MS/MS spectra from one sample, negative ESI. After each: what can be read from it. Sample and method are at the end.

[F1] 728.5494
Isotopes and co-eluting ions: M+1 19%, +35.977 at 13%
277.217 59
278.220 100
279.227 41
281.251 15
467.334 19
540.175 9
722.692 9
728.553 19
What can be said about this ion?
Best ion formula, uncertain: C41H77NO7P-. The selected precursor is its M+2 isotope peak. tR 14.9 min. CE 30.

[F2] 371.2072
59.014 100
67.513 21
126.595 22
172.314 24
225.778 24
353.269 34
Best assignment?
Composition C19H31O7-; not identified further. Much of the strong signal is not assigned to this ion. The spectrum may be mixed. tR 14.9 min. CE 30.

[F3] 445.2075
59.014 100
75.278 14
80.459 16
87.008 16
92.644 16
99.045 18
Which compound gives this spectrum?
Best ion formula, uncertain: C21H33O10-. The spectrum may be mixed. tR 14.9 min. CE 30.
Peak formulas, by exact mass: 99.045 = C5H7O2-; 87.008 = C3H3O3-; 59.014 = C2H3O2-

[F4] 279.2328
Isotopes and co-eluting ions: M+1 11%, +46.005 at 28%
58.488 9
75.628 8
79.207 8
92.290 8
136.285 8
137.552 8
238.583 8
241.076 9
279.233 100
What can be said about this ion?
Best ion formula, uncertain: C18H31O2-. A better scan would help confirm this. tR 14.8 min. CE 30.

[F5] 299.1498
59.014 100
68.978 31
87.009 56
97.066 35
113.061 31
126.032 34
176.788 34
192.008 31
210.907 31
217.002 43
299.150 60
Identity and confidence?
Composition C15H23O6-; not identified further. A better scan would help confirm this. The spectrum may be mixed. tR 14.9 min. CE 30.
Peak formulas, by exact mass: 299.150 = C15H23O6- (precursor); 126.032 = C6H6O3-•; 113.061 = C6H9O2-; 97.066 = C6H9O-; 87.009 = C3H3O3-; 59.014 = C2H3O2-

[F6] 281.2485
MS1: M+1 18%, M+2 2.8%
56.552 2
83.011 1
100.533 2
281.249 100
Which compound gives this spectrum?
Best ion formula, uncertain: C18H33O2-. A better scan would help confirm this. tR 14.9 min. CE 30.

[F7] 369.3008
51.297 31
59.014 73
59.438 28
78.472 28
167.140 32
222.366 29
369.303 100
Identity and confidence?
Composition C22H41O4-; not identified further. A better scan would help confirm this. The spectrum may be mixed. tR 14.9 min. CE 30.

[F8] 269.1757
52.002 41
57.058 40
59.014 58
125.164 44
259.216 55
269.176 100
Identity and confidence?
Best ion formula, uncertain: C15H25O4-. The spectrum may be mixed. tR 14.9 min. CE 30.

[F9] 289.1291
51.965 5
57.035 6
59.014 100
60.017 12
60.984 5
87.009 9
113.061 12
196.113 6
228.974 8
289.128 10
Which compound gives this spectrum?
Best ion formula, uncertain: C13H21O7-. The spectrum may be mixed. tR 14.9 min. CE 30.
Peak formulas, by exact mass: 289.128 = C13H21O7- (precursor); 113.061 = C6H9O2-; 87.009 = C3H3O3-; 59.014 = C2H3O2-; 57.035 = C3H5O-

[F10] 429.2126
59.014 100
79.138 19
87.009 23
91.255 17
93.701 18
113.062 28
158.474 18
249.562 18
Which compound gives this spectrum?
Best ion formula, uncertain: C21H33O9-. The spectrum may be mixed. tR 14.9 min. CE 30.
Peak formulas, by exact mass: 113.062 = C6H9O2-; 87.009 = C3H3O3-; 59.014 = C2H3O2-

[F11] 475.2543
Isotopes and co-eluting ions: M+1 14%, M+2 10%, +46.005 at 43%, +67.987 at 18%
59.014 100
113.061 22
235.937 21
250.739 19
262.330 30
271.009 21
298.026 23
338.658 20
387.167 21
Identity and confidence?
Composition C23H39O10-; not identified further. A better scan would help confirm this. tR 14.9 min. CE 30.
Peak formulas, by exact mass: 387.167 = C18H27O9- (C5H12O lost); 113.061 = C6H9O2-; 59.014 = C2H3O2-

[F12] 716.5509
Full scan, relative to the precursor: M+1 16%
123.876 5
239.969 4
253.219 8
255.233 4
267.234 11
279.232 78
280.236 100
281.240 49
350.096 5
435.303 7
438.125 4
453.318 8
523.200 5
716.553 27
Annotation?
Composition C40H77NO7P-; not identified further. The selected precursor is its M+2 isotope peak. tR 14.9 min. CE 30.

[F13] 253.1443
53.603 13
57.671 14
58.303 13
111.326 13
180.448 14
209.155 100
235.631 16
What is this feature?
Likely formula C14H22O4 ([M-H]-, ion C14H21O4-). A better scan would help confirm this. The spectrum may be mixed. tR 14.9 min. CE 30.
Peak formulas, by exact mass: 209.155 = C13H21O2- (CO2 lost)
Chance of each structure for C14H22O4 [M-H]-: C=C1C(=O)OC(CCCCCCCC)C1C(=O)O: 25%; something else: 75%

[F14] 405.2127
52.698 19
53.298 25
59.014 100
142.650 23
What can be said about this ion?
Composition C19H33O9-; not identified further. A better scan would help confirm this. The spectrum may be mixed. tR 14.9 min. CE 30.
Peak formulas, by exact mass: 59.014 = C2H3O2-

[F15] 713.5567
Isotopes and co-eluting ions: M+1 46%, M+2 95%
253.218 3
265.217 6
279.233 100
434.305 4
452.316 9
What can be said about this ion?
Candidate ion formulas, none certain: C41H77O9-, score 0.87. Under C41H77O9-: assigned ions: 279.233 C18H31O2-, 265.217 C17H29O2-. tR 14.9 min. CE 30.

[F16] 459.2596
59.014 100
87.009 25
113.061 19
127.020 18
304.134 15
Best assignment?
Best ion formula, uncertain: C23H39O9-. The spectrum may be mixed. tR 14.9 min. CE 30.
Peak formulas, by exact mass: 113.061 = C6H9O2-; 87.009 = C3H3O3-; 59.014 = C2H3O2-

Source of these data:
Species: Caenorhabditis elegans
MS platform: Thermo Orbitrap ID-X Tribrid
Preparation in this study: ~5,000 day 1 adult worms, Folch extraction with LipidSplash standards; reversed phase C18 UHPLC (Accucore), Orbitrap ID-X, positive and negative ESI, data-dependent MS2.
Sample: medium: NGM plates with OP50, 51 mM NaCl; genotype: wild type; method: negative mode lipidomics, C18; time: day 1 adult; material: whole worms (day 1 adults)
Project: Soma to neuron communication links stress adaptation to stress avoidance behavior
